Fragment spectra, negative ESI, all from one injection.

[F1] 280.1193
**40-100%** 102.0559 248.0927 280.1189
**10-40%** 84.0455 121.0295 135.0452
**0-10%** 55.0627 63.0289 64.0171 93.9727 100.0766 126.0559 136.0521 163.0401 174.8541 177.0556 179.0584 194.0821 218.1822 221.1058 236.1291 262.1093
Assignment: [M-H]- of C14H19NO5; a weak lead is COc1cc(CCC(=O)NCCCC(=O)O)ccc1O or something close to it. Observed at 366 s. Collision energy 30.
Possible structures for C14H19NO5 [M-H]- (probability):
COc1cc(CCC(=O)NCCCC(=O)O)ccc1O (13%)
COc1ccc(CCC(=O)NCCCC(=O)O)cc1O (in silico) (3%)
other (84%)
Peak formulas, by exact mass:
280.1189 C14H18NO5- (precursor)
262.1093 C14H16NO4- (loss of H2O)
248.0927 C13H14NO4- (loss of CH4O)
236.1291 C13H18NO3- (loss of CO2)
221.1058 C12H15NO3-•
194.0821 C10H12NO3- (loss of C4H6O2)
177.0556 C10H9O3-
163.0401 C9H7O3-
135.0452 C8H7O2-
126.0559 C6H8NO2-
121.0295 C7H5O2-
102.0559 C4H8NO2-
84.0455 C4H6NO-

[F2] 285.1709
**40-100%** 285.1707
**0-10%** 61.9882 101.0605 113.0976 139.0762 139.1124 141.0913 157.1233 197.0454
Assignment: Tentative composition C15H25O5-. Observed at 352 s. Collision energy 30.
Peak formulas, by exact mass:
285.1707 C15H25O5- (precursor)
157.1233 C9H17O2-
141.0913 C8H13O2-
139.1124 C9H15O-
139.0762 C8H11O2-
113.0976 C7H13O-
101.0605 C5H9O2-

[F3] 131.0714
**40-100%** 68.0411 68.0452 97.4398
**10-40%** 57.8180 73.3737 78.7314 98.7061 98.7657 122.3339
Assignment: Composition C6H11O3-; not identified further. A better scan would help confirm this. Much of the strong signal is not assigned to this ion. Observed at 356 s. Collision energy 30.

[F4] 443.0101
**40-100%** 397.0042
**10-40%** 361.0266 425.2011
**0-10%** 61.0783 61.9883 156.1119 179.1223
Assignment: Tentative composition C13H20Cl3O10-. The selected precursor is its M+2 isotope peak. Observed at 363 s. Collision energy 30.

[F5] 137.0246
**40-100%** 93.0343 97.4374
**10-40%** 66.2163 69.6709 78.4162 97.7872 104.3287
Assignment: Composition C7H5O3-; not identified further. A better scan would help confirm this. Much of the strong signal is not assigned to this ion. Observed at 353 s. Collision energy 30.

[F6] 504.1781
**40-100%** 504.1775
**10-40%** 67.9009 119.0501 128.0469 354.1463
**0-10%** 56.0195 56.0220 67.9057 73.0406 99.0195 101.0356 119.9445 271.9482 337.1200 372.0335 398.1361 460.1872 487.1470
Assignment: Neutral losses: CO2 to 460.1872. No formula scored well. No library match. Observed at 350 s. Collision energy 30.

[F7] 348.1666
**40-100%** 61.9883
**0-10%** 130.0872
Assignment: Tentative composition C15H26NO8-. Observed at 359 s. Collision energy 30.

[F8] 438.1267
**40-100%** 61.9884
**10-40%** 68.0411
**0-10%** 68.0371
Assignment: Tentative formulas, best first: C16H24NO13- 0.31. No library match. Observed at 356 s. Collision energy 30.

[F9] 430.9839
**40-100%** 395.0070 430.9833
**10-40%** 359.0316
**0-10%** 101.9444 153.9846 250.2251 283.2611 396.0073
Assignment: [M+Cl]- of C12H19Cl3O8; a weak lead is Sucralose, OCC1OC(OC2(CCl)OC(CCl)C(O)C2O)C(O)C(O)C1Cl or something close to it. This ion alone may not settle the call. Observed at 372 s. Collision energy 30.
Peak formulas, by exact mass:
430.9833 C12H19Cl4O8- (precursor)
395.0070 C12H18Cl3O8- (loss of HCl)

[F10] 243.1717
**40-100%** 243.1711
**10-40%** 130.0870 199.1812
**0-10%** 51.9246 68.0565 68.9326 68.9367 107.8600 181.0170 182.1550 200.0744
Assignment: Ion C12H23N2O3-, likely [M-H]- of C12H24N2O3; structure open. Class: Carboxylic acids and derivatives. Observed at 358 s. Collision energy 30.
Possible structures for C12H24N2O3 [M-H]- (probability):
Leucylleucine, CC(C)CC(N)C(=O)NC(CC(C)C)C(=O)O (30%)
H-Leu-Ile-OH, CCC(C)C(NC(=O)C(N)CC(C)C)C(=O)O (13%)
H-Ile-Leu-OH, CCC(C)C(N)C(=O)NC(CC(C)C)C(=O)O (5%)
Isoleucylisoleucine, CCC(C)C(N)C(=O)NC(C(=O)O)C(C)CC (4%)
other (48%)
Peak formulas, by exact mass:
243.1711 C12H23N2O3- (precursor)
199.1812 C11H23N2O- (loss of CO2)
182.1550 C11H20NO- (loss of CH3NO2)
130.0870 C6H12NO2-

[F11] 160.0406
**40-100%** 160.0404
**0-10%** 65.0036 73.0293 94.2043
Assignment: Composition C9H6NO2-; not identified further. A better scan would help confirm this. Observed at 364 s. Collision energy 30.

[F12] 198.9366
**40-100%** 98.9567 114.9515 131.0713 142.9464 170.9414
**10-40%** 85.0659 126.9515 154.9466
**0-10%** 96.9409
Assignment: Reads as inorganic or metal-containing ion. Observed at 362 s. Collision energy 30.

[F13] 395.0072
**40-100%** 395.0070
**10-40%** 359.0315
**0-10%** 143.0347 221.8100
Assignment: [M-H]- of C12H19Cl3O8; probably Sucralose, OCC1OC(OC2(CCl)OC(CCl)C(O)C2O)C(O)C(O)C1Cl or a near isomer. Class: Organooxygen compounds. Observed at 371 s. Collision energy 30.
Possible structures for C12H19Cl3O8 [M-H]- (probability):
Sucralose, OCC1OC(OC2(CCl)OC(CCl)C(O)C2O)C(O)C(O)C1Cl (71%)
OCC1OC(OC2(CCl)OC(CCl)C(Cl)C2O)C(O)C(O)C1O (10%)
OCC1OC(OC2(CCl)OC(CO)C(Cl)C2O)C(O)C(O)C1Cl (9%)
other (10%)
Peak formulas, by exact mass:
395.0070 C12H18Cl3O8- (precursor)
359.0315 C12H17Cl2O8- (loss of HCl)
143.0347 C6H7O4-

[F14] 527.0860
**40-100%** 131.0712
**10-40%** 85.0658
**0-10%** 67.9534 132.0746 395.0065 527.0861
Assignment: Tentative formulas, best first: C22H23O13S- 0.79. The first would be C22H24O13S as [M-H]-. Under C22H23O13S-: main product ions: 395.0065 C16H11O10S-, 131.0712 C6H11O3-, 85.0658 C5H9O-. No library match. Observed at 372 s. Collision energy 30.

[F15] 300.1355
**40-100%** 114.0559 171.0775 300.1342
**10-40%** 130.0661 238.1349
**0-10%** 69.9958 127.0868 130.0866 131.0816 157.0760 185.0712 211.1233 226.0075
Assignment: [M-H]- of C16H19N3O3; probably trp-pro, NC(Cc1c[nH]c2ccccc12)C(=O)N1CCCC1C(=O)O or a near isomer. Class: Carboxylic acids and derivatives. Observed at 369 s. Collision energy 30.
Possible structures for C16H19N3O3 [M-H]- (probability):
trp-pro, NC(Cc1c[nH]c2ccccc12)C(=O)N1CCCC1C(=O)O (87%)
other (13%)
Peak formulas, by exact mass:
300.1342 C16H18N3O3- (precursor)
238.1349 C15H16N3- (loss of CH2O3)
211.1233 C14H15N2- (loss of C2H3NO3)
185.0712 C11H9N2O-
171.0775 C7H11N2O3-
131.0816 C5H11N2O2-
130.0866 C6H12NO2-
130.0661 C9H8N-
127.0868 C6H11N2O-
114.0559 C5H8NO2-

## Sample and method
Mass spectrometer: Thermo Scientific Q Exactive Plus
Accession: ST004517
